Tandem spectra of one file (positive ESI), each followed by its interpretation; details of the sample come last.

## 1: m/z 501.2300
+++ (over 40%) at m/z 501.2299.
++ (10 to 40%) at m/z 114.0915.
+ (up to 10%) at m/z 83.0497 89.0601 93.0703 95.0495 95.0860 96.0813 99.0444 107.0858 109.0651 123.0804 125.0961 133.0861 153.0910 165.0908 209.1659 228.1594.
By mass alone: 133.0861 C6H13O3+, 114.0915 C6H12NO+, 109.0651 C7H9O+, 107.0858 C8H11+, 99.0444 C5H7O2+, 96.0813 C6H10N+, 95.0860 C7H11+, 95.0495 C6H7O+, 93.0703 C7H9+, 89.0601 C4H9O2+, 83.0497 C5H7O+. Possible markers: 89.0601 (polyethylene glycol unit). Ranked ion formulas (unconfirmed): C19H37N2O13+, score 0.14. RT 3.5 min.

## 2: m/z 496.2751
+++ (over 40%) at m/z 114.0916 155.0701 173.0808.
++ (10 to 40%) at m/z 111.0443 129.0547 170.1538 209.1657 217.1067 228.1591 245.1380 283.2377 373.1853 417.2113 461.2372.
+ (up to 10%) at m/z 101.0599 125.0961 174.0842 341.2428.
By mass alone: 129.0547 C6H9O3+, 114.0916 C6H12NO+, 111.0443 C6H7O2+, 101.0599 C5H9O2+. RT 3.6 min.

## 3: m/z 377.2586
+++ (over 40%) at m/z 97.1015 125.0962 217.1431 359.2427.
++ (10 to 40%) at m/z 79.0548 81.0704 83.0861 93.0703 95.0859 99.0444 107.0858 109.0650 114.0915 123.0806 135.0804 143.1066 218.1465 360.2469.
By mass alone: 143.1066 C8H15O2+, 114.0915 C6H12NO+, 109.0650 C7H9O+, 107.0858 C8H11+, 99.0444 C5H7O2+, 97.1015 C7H13+, 95.0859 C7H11+, 93.0703 C7H9+, 83.0861 C6H11+, 81.0704 C6H9+, 79.0548 C6H7+. RT 3.6 min.

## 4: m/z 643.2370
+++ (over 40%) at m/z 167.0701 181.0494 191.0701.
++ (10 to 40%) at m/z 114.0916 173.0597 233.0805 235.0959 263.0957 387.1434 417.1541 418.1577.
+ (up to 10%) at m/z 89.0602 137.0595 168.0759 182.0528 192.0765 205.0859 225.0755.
Likely formula C33H38O13 ([M+H]+, ion C33H39O13+). Confidence 0.90. RT 3.7 min.
Peak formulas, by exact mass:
- 417.1541: C22H25O8+
- 387.1434: C21H23O7+
- 235.0959: C13H15O4+
- 233.0805: C13H13O4+
- 225.0755: C11H13O5+
- 205.0859: C12H13O3+
- 191.0701: C11H11O3+
- 181.0494: C9H9O4+
- 173.0597: C11H9O2+
- 167.0701: C9H11O3+
- 137.0595: C8H9O2+
- 89.0602: C4H9O2+

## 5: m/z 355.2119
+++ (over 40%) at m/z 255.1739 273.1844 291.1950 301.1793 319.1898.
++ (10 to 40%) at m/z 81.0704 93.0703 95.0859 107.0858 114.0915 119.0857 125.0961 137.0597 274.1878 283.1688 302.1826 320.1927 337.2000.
By mass alone: 119.0857 C9H11+, 114.0915 C6H12NO+, 107.0858 C8H11+, 95.0859 C7H11+, 93.0703 C7H9+, 81.0704 C6H9+. RT 3.7 min.

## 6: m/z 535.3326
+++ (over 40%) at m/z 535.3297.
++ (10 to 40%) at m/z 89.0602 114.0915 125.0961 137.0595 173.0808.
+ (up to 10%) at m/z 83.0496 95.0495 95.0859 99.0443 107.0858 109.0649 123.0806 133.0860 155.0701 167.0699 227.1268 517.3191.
By mass alone: 133.0860 C6H13O3+, 114.0915 C6H12NO+, 109.0649 C7H9O+, 107.0858 C8H11+, 99.0443 C5H7O2+, 95.0859 C7H11+, 95.0495 C6H7O+, 89.0602 C4H9O2+, 83.0496 C5H7O+. Possible markers: 133.0860 (polyethylene glycol unit), 89.0602 (polyethylene glycol unit). Ranked ion formulas (unconfirmed): C24H47N4O9+, score 0.18. RT 3.7 min.

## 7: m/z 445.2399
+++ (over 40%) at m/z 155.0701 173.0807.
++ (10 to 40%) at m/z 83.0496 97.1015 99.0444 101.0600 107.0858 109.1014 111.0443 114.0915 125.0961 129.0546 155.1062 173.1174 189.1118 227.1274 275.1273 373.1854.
Tentative composition C20H38NaO9+. Another ion of the same compound would help confirm this. Confidence 0.58. RT 3.8 min.
Peak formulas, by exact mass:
- 227.1274: C12H19O4+
- 189.1118: C9H17O4+
- 173.1174: C9H17O3+
- 173.0807: C8H13O4+
- 155.1062: C9H15O2+
- 155.0701: C8H11O3+
- 129.0546: C6H9O3+
- 111.0443: C6H7O2+
- 109.1014: C8H13+
- 107.0858: C8H11+
- 101.0600: C5H9O2+
- 99.0444: C5H7O2+
- 97.1015: C7H13+
- 83.0496: C5H7O+

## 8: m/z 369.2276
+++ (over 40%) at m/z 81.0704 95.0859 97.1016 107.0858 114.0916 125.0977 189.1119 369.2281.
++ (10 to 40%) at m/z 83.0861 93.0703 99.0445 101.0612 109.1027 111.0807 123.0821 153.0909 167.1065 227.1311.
The ion is C20H33O6+. Confidence 1.00. RT 3.8 min.
Peak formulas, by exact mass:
- 369.2281: C20H33O6+ precursor
- 189.1119: C9H17O4+
- 167.1065: C10H15O2+
- 153.0909: C9H13O2+
- 111.0807: C7H11O+
- 107.0858: C8H11+
- 99.0445: C5H7O2+
- 97.1016: C7H13+
- 95.0859: C7H11+
- 93.0703: C7H9+
- 83.0861: C6H11+
- 81.0704: C6H9+

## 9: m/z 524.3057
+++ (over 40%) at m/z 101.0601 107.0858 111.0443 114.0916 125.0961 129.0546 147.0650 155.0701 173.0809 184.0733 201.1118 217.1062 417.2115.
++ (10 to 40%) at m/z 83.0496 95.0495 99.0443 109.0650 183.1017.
By mass alone: 129.0546 C6H9O3+, 114.0916 C6H12NO+, 111.0443 C6H7O2+, 109.0650 C7H9O+, 107.0858 C8H11+, 101.0601 C5H9O2+, 99.0443 C5H7O2+, 95.0495 C6H7O+, 83.0496 C5H7O+. RT 3.9 min.

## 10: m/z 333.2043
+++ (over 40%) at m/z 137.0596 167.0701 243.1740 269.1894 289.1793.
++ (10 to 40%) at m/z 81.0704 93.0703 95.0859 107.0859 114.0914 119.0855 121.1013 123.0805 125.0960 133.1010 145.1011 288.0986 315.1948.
Precursor loses H2O to 315.1948, CH2O2 + H2O to 269.1894. By mass alone: 145.1011 C11H13+, 133.1010 C10H13+, 121.1013 C9H13+, 119.0855 C9H11+, 114.0914 C6H12NO+, 107.0859 C8H11+, 95.0859 C7H11+, 93.0703 C7H9+, 81.0704 C6H9+. RT 4.0 min.

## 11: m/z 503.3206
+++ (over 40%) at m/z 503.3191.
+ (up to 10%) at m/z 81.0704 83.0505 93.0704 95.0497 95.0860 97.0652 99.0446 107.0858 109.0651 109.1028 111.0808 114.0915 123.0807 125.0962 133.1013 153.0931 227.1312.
By mass alone: 133.1013 C10H13+, 114.0915 C6H12NO+, 111.0808 C7H11O+, 109.0651 C7H9O+, 107.0858 C8H11+, 99.0446 C5H7O2+, 97.0652 C6H9O+, 95.0860 C7H11+, 95.0497 C6H7O+, 93.0704 C7H9+, 81.0704 C6H9+. RT 4.0 min.

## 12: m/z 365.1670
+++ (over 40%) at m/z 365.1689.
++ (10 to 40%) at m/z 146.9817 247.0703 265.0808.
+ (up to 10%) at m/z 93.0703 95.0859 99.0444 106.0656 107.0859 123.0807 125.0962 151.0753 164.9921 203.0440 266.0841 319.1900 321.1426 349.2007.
By mass alone: 107.0859 C8H11+, 106.0656 C7H8N+, 99.0444 C5H7O2+, 95.0859 C7H11+, 93.0703 C7H9+. RT 4.1 min.

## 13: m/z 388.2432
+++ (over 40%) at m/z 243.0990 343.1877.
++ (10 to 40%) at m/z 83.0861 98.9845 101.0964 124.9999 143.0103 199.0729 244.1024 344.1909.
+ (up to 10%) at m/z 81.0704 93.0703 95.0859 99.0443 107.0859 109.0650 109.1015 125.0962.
Likely formula C16H35O7P ([M+NH4]+, ion C16H39NO7P+). Confidence 0.79. RT 4.1 min.
Peak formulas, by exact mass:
- 343.1877: C14H32O7P+ (C2H7N lost)
- 243.0990: C8H20O6P+
- 199.0729: C6H16O5P+
- 143.0103: C2H8O5P+
- 124.9999: C2H6O4P+
- 109.1015: C8H13+
- 109.0650: C7H9O+
- 107.0859: C8H11+
- 101.0964: C6H13O+
- 99.0443: C5H7O2+
- 98.9845: H4O4P+
- 95.0859: C7H11+
- 93.0703: C7H9+
- 83.0861: C6H11+
- 81.0704: C6H9+

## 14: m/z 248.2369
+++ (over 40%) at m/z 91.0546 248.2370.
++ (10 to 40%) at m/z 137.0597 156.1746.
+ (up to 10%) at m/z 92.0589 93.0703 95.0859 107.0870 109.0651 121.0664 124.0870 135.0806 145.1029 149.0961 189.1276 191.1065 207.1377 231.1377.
By mass alone: 156.1746 C10H22N+, 95.0859 C7H11+, 93.0703 C7H9+, 91.0546 C7H7+. Possible markers: 91.0546 (benzyl or tropylium). Ranked ion formulas (unconfirmed): C17H30N+, score 0.36. RT 4.1 min.

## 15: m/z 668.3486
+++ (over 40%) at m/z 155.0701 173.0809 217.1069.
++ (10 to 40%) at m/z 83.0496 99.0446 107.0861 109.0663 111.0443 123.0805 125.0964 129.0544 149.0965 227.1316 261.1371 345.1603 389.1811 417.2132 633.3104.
Likely formula C30H50O15 ([M+NH4]+, ion C30H54NO15+). Confidence 0.82. RT 4.2 min.
Peak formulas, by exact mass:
- 633.3104: C30H49O14+ (H2O + NH3 lost)
- 417.2132: C20H33O9+
- 389.1811: C18H29O9+
- 261.1371: C15H19NO3+•
- 227.1316: C15H17NO+•
- 217.1069: C10H17O5+
- 173.0809: C8H13O4+
- 155.0701: C8H11O3+
- 149.0965: C10H13O+
- 129.0544: C6H9O3+
- 111.0443: C6H7O2+
- 107.0861: C8H11+
- 99.0446: C5H7O2+
- 83.0496: C5H7O+

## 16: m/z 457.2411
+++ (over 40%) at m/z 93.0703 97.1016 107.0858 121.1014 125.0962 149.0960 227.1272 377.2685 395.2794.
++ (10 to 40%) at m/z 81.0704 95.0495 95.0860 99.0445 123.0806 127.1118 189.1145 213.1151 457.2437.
Tentative composition C21H38NaO9+. Another ion of the same compound would help confirm this. Confidence 0.55. RT 4.2 min.
Peak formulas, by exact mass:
- 457.2437: C21H38NaO9+ precursor
- 227.1272: C12H19O4+
- 149.0960: C10H13O+
- 127.1118: C8H15O+
- 121.1014: C9H13+
- 107.0858: C8H11+
- 99.0445: C5H7O2+
- 97.1016: C7H13+
- 95.0860: C7H11+
- 95.0495: C6H7O+
- 93.0703: C7H9+
- 81.0704: C6H9+

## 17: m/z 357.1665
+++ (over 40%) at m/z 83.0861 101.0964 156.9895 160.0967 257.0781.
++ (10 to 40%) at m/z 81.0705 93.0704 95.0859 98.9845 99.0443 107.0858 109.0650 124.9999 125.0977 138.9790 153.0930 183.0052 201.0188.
Likely formula C14H29O8P ([M+H]+, ion C14H30O8P+). A better scan would help confirm this. Confidence 0.75. RT 4.2 min.
Peak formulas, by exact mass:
- 257.0781: C8H18O7P+
- 183.0052: C4H8O6P+
- 156.9895: C2H6O6P+
- 138.9790: C2H4O5P+
- 124.9999: C2H6O4P+
- 109.0650: C7H9O+
- 107.0858: C8H11+
- 101.0964: C6H13O+
- 99.0443: C5H7O2+
- 98.9845: H4O4P+
- 95.0859: C7H11+
- 93.0704: C7H9+
- 83.0861: C6H11+
- 81.0705: C6H9+

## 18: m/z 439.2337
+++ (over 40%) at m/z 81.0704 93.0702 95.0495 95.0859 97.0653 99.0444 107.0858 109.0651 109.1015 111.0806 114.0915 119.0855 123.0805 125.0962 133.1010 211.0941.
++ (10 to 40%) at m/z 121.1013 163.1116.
By mass alone: 133.1010 C10H13+, 121.1013 C9H13+, 119.0855 C9H11+, 114.0915 C6H12NO+, 111.0806 C7H11O+, 109.1015 C8H13+, 109.0651 C7H9O+, 107.0858 C8H11+, 99.0444 C5H7O2+, 97.0653 C6H9O+, 95.0859 C7H11+, 95.0495 C6H7O+, 93.0702 C7H9+, 81.0704 C6H9+. Ranked ion formulas (unconfirmed): C24H31N4O4+, score 0.48. RT 4.3 min.

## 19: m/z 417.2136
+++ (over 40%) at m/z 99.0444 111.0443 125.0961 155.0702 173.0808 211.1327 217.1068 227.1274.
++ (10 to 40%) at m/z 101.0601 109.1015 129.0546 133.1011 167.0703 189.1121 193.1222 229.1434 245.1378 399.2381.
By mass alone: 155.0702 C8H11O3+, 133.1011 C10H13+, 129.0546 C6H9O3+, 111.0443 C6H7O2+, 109.1015 C8H13+, 101.0601 C5H9O2+, 99.0444 C5H7O2+. RT 4.3 min.

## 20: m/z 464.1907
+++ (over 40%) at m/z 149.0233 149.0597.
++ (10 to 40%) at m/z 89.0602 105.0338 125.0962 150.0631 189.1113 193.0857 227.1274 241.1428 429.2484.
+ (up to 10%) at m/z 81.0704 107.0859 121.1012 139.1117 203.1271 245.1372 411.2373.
Likely formula C23H26O9 ([M+NH4]+, ion C23H30NO9+). Confidence 0.78. RT 4.3 min.
Peak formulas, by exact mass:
- 241.1428: C13H21O4+
- 227.1274: C12H19O4+
- 203.1271: C10H19O4+
- 193.0857: C11H13O3+
- 149.0597: C9H9O2+
- 149.0233: C8H5O3+
- 139.1117: C9H15O+
- 121.1012: C9H13+
- 107.0859: C8H11+
- 105.0338: C7H5O+
- 89.0602: C4H9O2+
- 81.0704: C6H9+

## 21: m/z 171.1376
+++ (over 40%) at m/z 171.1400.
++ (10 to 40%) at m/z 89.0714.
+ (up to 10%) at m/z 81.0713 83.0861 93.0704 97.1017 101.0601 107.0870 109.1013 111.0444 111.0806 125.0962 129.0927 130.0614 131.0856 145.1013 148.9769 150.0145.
By mass alone: 111.0806 C7H11O+, 109.1013 C8H13+, 101.0601 C5H9O2+, 97.1017 C7H13+, 83.0861 C6H11+. RT 4.3 min.

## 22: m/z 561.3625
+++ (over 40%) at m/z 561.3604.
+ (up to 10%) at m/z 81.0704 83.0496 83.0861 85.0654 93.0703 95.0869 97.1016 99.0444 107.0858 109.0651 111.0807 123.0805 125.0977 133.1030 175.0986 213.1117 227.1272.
By mass alone: 111.0807 C7H11O+, 109.0651 C7H9O+, 107.0858 C8H11+, 99.0444 C5H7O2+, 97.1016 C7H13+, 93.0703 C7H9+, 85.0654 C5H9O+, 83.0861 C6H11+, 83.0496 C5H7O+, 81.0704 C6H9+. RT 4.4 min.

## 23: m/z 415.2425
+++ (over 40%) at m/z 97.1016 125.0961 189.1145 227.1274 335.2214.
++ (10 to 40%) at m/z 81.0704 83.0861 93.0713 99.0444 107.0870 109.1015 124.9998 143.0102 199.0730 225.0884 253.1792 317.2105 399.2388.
By mass alone: 109.1015 C8H13+, 99.0444 C5H7O2+, 97.1016 C7H13+, 83.0861 C6H11+, 81.0704 C6H9+. RT 4.4 min.

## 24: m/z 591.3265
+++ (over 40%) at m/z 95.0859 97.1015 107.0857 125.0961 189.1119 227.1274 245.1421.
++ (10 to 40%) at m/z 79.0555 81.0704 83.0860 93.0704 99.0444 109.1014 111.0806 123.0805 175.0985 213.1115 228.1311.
By mass alone: 111.0806 C7H11O+, 109.1014 C8H13+, 107.0857 C8H11+, 99.0444 C5H7O2+, 97.1015 C7H13+, 95.0859 C7H11+, 93.0704 C7H9+, 83.0860 C6H11+, 81.0704 C6H9+. Ranked ion formulas (unconfirmed): C31H47N2O9+, score 0.21. RT 4.4 min.

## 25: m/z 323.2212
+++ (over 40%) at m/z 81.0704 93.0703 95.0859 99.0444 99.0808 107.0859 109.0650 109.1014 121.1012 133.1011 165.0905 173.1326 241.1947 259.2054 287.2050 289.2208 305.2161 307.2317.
Likely formula C19H30O4 ([M+H]+, ion C19H31O4+). Confidence 0.84. RT 4.5 min.
Peak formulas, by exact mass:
- 259.2054: C18H27O+ (CH2O2 + H2O lost)
- 241.1947: C18H25+ (CH6O4 lost)
- 173.1326: C13H17+
- 165.0905: C10H13O2+
- 133.1011: C10H13+
- 121.1012: C9H13+
- 109.1014: C8H13+
- 109.0650: C7H9O+
- 107.0859: C8H11+
- 99.0808: C6H11O+
- 99.0444: C5H7O2+
- 95.0859: C7H11+
- 93.0703: C7H9+
- 81.0704: C6H9+

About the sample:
Study organism: Bike
MS platform: Q Exactive
Study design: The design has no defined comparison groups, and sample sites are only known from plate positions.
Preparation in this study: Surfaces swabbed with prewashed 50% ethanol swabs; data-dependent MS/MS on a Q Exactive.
Run details: setting: bike and helmet surfaces; material: swab of bike, helmet or lock surface; extract: 50% ethanol swab
Project: Wide MS Course Human Habitat Group 1
MassIVE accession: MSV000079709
